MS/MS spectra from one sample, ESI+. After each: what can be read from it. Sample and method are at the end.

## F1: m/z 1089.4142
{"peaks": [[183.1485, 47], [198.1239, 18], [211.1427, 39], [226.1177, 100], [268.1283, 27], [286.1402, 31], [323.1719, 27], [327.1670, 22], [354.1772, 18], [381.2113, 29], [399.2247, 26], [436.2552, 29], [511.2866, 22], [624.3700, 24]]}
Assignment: No annotation. RT 308 s.

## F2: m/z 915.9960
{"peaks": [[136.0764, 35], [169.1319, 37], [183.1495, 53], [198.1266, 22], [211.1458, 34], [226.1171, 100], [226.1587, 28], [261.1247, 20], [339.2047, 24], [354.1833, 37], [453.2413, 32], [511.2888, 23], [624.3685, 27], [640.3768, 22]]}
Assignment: Low-mass fragments fit 136.0764 C8H10NO+. Commonly read as 136.0764 (tyrosine immonium), though other structures fit. RT 325 s.

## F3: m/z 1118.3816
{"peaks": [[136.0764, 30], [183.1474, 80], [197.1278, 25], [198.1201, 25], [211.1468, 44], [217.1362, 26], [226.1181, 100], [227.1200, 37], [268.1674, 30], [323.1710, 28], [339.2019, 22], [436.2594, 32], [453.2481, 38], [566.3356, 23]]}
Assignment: Low-mass fragments fit 136.0764 C8H10NO+. Commonly read as 136.0764 (tyrosine immonium), though other structures fit. RT 312 s.

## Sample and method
Source: Homo sapiens
Instrument: maXis
Study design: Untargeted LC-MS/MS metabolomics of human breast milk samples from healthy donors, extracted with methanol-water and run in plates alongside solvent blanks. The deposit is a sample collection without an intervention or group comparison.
Sample metadata: method: positive ESI, C18 RP-UPLC, maXis Impact, 10 uL injection; clinical group: healthy; material: breast milk; extract: methanol-water (4:1)
Keywords: breast milk, GNPS, SEED CMI
